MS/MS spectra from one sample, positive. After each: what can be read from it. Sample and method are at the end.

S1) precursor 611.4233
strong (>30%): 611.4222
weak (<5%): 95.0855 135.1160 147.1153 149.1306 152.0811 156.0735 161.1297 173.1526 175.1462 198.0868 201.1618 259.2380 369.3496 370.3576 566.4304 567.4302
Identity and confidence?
Mass differences fit CO2 to 567.4302. Low-mass fragments fit 147.1153 C11H15+, 135.1160 C10H15+, 95.0855 C7H11+. No confident formula. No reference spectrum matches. RT = 611 s

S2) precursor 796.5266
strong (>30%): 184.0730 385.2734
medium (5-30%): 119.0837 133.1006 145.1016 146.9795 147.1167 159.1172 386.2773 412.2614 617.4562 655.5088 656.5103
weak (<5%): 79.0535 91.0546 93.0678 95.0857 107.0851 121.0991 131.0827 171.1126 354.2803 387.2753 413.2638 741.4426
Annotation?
Mass differences fit C2H8NO4P to 655.5088. Low-mass fragments fit 147.1167 C11H15+, 133.1006 C10H13+. No confident formula. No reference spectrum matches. RT = 616 s

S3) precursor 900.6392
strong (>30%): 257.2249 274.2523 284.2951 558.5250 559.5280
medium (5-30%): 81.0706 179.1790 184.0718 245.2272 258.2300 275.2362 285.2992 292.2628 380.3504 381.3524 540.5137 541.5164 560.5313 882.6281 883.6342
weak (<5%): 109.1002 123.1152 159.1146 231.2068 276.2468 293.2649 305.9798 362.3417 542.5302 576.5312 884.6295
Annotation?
Ion formula probably C49H90NO13+. Likely class: Sphingolipids. (p = 0.89). RT = 617 s.
Peak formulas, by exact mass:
123.1152 C9H15+
179.1790 C13H23+
184.0718 C9H12O4+•
257.2249 C19H29+
274.2523 C19H32N+
275.2362 C19H31O+
292.2628 C19H34NO+
380.3504 C24H46NO2+
540.5137 C37H66NO+
882.6281 C49H88NO12+
883.6342 C49H89NO12+•

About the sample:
Source given for the study: food metagenome
Instrument: maXis
Extract: ethanol
Setting: food
Method: C18 RP-UHPLC, positive mode, Bruker maXis Impact
Material: african catfish
Food type: Catfish_cooked_NS_as_to_cooking_method
Project: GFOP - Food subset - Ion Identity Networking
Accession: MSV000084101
